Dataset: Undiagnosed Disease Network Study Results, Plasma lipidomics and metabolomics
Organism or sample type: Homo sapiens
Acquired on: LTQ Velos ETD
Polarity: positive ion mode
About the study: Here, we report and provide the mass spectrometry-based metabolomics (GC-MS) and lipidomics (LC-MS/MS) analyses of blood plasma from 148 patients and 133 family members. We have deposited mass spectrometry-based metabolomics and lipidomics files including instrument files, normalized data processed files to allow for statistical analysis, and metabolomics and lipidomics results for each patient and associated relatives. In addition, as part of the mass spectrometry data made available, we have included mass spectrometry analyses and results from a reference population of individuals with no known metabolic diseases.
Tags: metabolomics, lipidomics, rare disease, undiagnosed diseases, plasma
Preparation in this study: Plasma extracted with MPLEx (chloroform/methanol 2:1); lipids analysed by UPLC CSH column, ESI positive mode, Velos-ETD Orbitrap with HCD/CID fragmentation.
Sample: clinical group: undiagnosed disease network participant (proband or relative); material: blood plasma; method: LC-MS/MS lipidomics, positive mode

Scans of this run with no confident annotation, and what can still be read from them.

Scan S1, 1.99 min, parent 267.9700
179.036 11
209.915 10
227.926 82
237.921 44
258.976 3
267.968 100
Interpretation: Reads as inorganic or metal-containing ion. Confidence 0.80.

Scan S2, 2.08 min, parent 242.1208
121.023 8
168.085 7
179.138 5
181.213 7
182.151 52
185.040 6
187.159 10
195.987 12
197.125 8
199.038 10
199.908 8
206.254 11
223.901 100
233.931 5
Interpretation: Tentative composition C12H20NO2S+. This scan alone may not settle the call. Some main peaks are unassigned, so the spectrum may be mixed.

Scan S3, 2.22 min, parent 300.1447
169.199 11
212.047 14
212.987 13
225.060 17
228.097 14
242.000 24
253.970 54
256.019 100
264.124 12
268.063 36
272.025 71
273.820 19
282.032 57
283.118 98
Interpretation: Precursor loses NH3 to 283.118, 2 H2O to 264.124. No formula scored well. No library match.

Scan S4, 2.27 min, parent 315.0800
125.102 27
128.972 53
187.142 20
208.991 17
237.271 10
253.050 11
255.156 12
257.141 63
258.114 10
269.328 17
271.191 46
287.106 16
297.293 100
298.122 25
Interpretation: Ion formula C10H16N2NaO8+; adduct and structure open. This ion alone may not settle the call. Some main peaks are unassigned, so the spectrum may be mixed.

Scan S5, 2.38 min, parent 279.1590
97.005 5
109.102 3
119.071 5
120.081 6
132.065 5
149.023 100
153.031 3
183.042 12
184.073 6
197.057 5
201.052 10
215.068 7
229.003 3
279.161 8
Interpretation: Likely formula C16H22O4 ([M+H]+, ion C16H23O4+). Confidence 0.83.
Candidates for C16H22O4 [M+H]+, with the chance of each: 0.14 Dibutyl phthalate, CCCCOC(=O)c1ccccc1C(=O)OCCCC | 0.05 Diisobutyl phthalate, CC(C)COC(=O)c1ccccc1C(=O)OCC(C)C | 0.04 Octyl hydrogen phthalate, CCCCCCCCOC(=O)c1ccccc1C(=O)O | 0.77 not listed
Peaks: m/z 279.161 C16H23O4+ precursor | m/z 149.023 C8H5O3+ | m/z 119.071 C5H11O3+

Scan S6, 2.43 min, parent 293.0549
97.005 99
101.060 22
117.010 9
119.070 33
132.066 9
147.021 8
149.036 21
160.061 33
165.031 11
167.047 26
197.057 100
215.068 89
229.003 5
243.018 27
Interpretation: Reads as inorganic or metal-containing ion. This scan alone may not settle the call. Confidence 0.78.

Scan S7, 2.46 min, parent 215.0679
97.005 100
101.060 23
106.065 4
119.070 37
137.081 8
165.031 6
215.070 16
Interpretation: Tentative composition C6H16O6P+. Class: Organic phosphonic acids and derivatives. Confidence 0.68.
Peaks: m/z 215.070 C6H16O6P+ precursor | m/z 165.031 C5H10O4P+ loss of CH6O2 | m/z 119.070 C5H11O3+ loss of CH5O3P | m/z 101.060 C5H9O2+ | m/z 97.005 CH6O3P+

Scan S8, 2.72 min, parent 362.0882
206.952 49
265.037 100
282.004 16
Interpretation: [M+Na]+ of C12H21NO8S; probably topiramate, CC1(C)OC2COC3(COS(N)(=O)=O)OC(C)(C)OC3C2O1 or a near isomer. Class: Dioxolopyrans. This scan alone may not settle the call. Confidence 0.87.
Candidates for C12H21NO8S [M+Na]+, with the chance of each: 0.87 topiramate, CC1(C)OC2COC3(COS(N)(=O)=O)OC(C)(C)OC3C2O1 | 0.13 not listed
Peaks: m/z 265.037 C9H13O7S+ loss of C3H8NNaO

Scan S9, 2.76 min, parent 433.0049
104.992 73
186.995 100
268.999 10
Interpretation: Likely salt cluster ion: C10H15O10Na6+. Confidence 0.87.

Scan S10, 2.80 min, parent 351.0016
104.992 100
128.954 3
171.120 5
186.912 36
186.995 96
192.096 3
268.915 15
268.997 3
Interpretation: Likely salt cluster ion: C8H12O8Na5+. Confidence 0.97.

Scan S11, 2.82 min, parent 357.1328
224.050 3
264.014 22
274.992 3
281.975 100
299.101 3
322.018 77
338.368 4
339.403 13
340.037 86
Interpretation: Ion formula C12H25N2O8S+; adduct and structure open. This scan alone may not settle the call. Some main peaks are unassigned, so the spectrum may be mixed.

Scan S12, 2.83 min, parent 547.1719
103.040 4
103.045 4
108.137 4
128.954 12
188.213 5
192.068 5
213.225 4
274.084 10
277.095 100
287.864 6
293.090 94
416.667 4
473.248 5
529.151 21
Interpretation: Ranked ion formulas (unconfirmed): C24H32N2NaO9S+ (58% of fragment height). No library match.

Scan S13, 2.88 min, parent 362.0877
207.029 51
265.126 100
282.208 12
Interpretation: Ion formula C12H21NNaO8S+; adduct and structure open. This scan alone may not settle the call.

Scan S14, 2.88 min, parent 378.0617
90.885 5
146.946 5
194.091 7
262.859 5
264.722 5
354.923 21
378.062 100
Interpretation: Ion formula C12H21KNO8S+; adduct and structure open. This ion alone may not settle the call.

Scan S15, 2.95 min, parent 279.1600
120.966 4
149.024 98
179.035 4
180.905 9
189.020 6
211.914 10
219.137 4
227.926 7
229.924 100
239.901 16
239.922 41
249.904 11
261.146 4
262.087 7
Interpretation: Tentative composition C16H23O4+.

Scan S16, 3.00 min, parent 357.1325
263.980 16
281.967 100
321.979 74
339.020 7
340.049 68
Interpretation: Ion formula C12H25N2O8S+; adduct and structure open. This scan alone may not settle the call. Some main peaks are unassigned, so the spectrum may be mixed.

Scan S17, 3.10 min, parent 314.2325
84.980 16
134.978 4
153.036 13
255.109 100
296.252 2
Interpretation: Tentative composition C17H32NO4+. This scan alone may not settle the call. Some main peaks are unassigned, so the spectrum may be mixed.

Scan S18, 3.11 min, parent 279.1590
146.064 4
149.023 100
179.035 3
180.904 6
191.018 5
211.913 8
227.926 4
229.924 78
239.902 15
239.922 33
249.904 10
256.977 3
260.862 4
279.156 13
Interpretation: [M+H]+ of C16H22O4; probably Dibutyl phthalate, CCCCOC(=O)c1ccccc1C(=O)OCCCC or a near isomer.

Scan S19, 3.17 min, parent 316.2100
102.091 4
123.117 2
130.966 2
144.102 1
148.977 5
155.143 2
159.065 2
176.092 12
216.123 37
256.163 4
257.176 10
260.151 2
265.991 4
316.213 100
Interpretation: Likely formula C16H29NO5 ([M+H]+, ion C16H30NO5+). Confidence 0.76.
Candidates for C16H29NO5 [M+H]+, with the chance of each: 0.37 COC(=O)CCC(=O)OCCN1C(C)(C)CC(O)CC1(C)C | 0.17 C=C(CC(=O)OC)OOCCN1C(C)(C)CC(O)CC1(C)C | 0.46 not listed
Peaks: m/z 316.213 C16H30NO5+ precursor | m/z 257.176 C14H25O4+ loss of C2H5NO | m/z 216.123 C10H18NO4+ | m/z 176.092 C7H14NO4+ | m/z 159.065 C7H11O4+ | m/z 155.143 C10H19O+ | m/z 123.117 C9H15+ | m/z 102.091 C5H12NO+

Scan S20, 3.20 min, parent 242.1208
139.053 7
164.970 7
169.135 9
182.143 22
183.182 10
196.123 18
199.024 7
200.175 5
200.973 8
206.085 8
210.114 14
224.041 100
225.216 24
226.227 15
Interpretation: Tentative composition C12H20NO2S+. This scan alone may not settle the call. Some main peaks are unassigned, so the spectrum may be mixed.

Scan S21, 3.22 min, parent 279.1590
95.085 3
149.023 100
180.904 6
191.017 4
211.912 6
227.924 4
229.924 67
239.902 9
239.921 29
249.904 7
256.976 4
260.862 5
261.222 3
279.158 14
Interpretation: [M+H]+ of C16H22O4; probably Dibutyl phthalate, CCCCOC(=O)c1ccccc1C(=O)OCCCC or a near isomer. Confidence 0.72.
Candidates for C16H22O4 [M+H]+, with the chance of each: 0.72 Dibutyl phthalate, CCCCOC(=O)c1ccccc1C(=O)OCCCC | 0.28 not listed
Peaks: m/z 279.158 C16H23O4+ precursor | m/z 149.023 C8H5O3+

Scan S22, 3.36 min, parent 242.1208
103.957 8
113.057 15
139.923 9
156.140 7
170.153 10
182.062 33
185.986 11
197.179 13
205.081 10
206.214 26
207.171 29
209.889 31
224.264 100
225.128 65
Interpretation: Tentative composition C12H20NO2S+. This scan alone may not settle the call. Some main peaks are unassigned, so the spectrum may be mixed.

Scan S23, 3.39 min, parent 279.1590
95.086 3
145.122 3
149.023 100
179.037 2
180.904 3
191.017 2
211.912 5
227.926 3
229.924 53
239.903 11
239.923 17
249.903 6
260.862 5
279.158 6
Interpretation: [M+H]+ of C16H22O4; probably Dibutyl phthalate, CCCCOC(=O)c1ccccc1C(=O)OCCCC or a near isomer. Confidence 0.72.
Candidates for C16H22O4 [M+H]+, with the chance of each: 0.72 Dibutyl phthalate, CCCCOC(=O)c1ccccc1C(=O)OCCCC | 0.28 not listed
Peaks: m/z 279.158 C16H23O4+ precursor | m/z 149.023 C8H5O3+

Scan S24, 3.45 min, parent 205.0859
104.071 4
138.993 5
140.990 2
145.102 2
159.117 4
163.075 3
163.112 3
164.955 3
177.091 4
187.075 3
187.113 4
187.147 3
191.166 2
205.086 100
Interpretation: Tentative composition C12H13O3+. This scan alone may not settle the call.

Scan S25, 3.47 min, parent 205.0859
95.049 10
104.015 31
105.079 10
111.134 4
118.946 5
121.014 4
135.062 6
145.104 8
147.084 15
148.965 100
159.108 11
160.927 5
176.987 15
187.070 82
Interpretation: Tentative composition C12H13O3+. This scan alone may not settle the call. Some main peaks are unassigned, so the spectrum may be mixed.

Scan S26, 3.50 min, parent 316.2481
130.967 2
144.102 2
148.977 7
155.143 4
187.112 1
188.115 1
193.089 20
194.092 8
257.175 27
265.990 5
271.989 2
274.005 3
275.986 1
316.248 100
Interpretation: Ion formula C17H34NO4+; adduct and structure open.

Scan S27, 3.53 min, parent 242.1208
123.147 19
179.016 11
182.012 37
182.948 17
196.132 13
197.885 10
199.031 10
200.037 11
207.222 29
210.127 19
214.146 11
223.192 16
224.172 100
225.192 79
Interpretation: Tentative composition C12H20NO2S+. This scan alone may not settle the call. Some main peaks are unassigned, so the spectrum may be mixed.

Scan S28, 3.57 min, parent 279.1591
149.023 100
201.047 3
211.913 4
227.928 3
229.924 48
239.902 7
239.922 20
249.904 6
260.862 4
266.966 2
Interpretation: [M+H]+ of C16H22O4; probably Dibutyl phthalate, CCCCOC(=O)c1ccccc1C(=O)OCCCC or a near isomer. Confidence 0.71.
Candidates for C16H22O4 [M+H]+, with the chance of each: 0.71 Dibutyl phthalate, CCCCOC(=O)c1ccccc1C(=O)OCCCC | 0.29 not listed
Peaks: m/z 149.023 C8H5O3+

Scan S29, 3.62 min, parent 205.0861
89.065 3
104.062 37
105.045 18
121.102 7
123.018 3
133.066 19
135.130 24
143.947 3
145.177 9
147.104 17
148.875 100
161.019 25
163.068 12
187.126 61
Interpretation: Tentative composition C12H13O3+. This scan alone may not settle the call. Some main peaks are unassigned, so the spectrum may be mixed.
